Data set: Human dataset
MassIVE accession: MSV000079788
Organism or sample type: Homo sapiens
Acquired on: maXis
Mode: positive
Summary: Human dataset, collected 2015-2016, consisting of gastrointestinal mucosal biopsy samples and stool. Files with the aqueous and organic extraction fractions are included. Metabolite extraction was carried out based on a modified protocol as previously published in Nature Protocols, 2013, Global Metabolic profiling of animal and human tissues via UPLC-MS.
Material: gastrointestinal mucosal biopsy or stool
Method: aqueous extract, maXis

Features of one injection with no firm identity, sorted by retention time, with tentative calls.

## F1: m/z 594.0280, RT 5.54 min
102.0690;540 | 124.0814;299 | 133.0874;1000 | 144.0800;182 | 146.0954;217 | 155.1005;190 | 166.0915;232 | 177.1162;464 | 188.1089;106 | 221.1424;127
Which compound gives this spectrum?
Unassigned.

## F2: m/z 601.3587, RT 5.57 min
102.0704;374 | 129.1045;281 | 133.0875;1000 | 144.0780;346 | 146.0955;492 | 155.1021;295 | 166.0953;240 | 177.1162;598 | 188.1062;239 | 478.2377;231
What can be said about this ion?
No annotation.

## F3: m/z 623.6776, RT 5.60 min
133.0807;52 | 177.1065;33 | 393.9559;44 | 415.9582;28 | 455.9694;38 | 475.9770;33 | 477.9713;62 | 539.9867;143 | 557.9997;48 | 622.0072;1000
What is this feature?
Likely inorganic or metal-containing ion. Estimated probability 0.80.

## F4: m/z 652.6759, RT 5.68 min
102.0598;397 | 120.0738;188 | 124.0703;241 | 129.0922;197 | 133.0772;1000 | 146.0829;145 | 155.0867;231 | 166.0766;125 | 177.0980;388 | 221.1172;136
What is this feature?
Fragments with one fitting formula: 155.0867 C12H11+.

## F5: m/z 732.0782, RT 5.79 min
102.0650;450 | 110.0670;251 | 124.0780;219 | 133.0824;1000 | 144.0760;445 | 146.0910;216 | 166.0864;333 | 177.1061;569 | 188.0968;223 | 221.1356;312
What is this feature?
Fragments with one fitting formula: 144.0760 C5H10N3O2+, 102.0650 C3H8N3O+.

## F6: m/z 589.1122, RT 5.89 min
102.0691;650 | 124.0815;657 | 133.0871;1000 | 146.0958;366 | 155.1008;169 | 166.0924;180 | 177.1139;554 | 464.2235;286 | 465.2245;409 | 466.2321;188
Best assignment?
Unknown.

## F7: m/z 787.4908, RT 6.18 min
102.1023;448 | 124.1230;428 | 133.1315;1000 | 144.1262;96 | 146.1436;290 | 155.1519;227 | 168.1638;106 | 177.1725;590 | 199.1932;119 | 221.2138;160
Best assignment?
Fragments with one fitting formula: 102.1023 C4H12N3+.

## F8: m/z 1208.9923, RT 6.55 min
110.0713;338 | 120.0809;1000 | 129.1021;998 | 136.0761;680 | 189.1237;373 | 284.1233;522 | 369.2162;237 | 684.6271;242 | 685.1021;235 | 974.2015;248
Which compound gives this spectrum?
Fragments with one fitting formula: 120.0809 C8H10N+.

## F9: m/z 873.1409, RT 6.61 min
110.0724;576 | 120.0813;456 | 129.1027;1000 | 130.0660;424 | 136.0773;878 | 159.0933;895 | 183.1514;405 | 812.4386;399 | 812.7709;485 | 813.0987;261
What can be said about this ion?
Fragments with one fitting formula: 130.0660 C9H8N+, 120.0813 C8H10N+.

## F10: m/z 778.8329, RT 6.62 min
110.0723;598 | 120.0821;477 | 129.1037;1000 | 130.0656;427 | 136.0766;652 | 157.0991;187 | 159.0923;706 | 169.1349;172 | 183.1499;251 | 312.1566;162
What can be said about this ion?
Fragments with one fitting formula: 169.1349 C9H17N2O+, 130.0656 C9H8N+, 120.0821 C8H10N+.

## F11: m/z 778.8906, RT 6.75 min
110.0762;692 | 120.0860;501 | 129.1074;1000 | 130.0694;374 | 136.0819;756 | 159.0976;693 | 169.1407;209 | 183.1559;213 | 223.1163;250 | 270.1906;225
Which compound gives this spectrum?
No annotation.

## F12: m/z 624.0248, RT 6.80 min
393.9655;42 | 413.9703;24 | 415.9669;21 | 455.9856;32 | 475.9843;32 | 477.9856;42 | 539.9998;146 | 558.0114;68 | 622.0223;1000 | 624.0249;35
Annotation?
Likely inorganic or metal-containing ion. This scan alone may not settle the call. Estimated probability 0.66.

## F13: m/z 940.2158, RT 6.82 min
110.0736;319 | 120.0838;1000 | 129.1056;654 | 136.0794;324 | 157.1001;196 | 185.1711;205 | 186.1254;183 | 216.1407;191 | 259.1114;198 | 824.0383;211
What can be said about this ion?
No annotation.

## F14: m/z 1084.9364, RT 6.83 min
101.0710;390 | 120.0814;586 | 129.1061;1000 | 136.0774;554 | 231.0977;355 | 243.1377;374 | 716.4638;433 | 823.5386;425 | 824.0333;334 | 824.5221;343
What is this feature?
Fragments with one fitting formula: 120.0814 C8H10N+, 101.0710 C4H9N2O+.

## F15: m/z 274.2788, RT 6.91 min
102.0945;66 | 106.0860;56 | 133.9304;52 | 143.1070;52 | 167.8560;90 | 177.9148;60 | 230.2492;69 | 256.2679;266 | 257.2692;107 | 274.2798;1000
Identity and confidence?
Losses from the precursor: H2O to 256.2679.
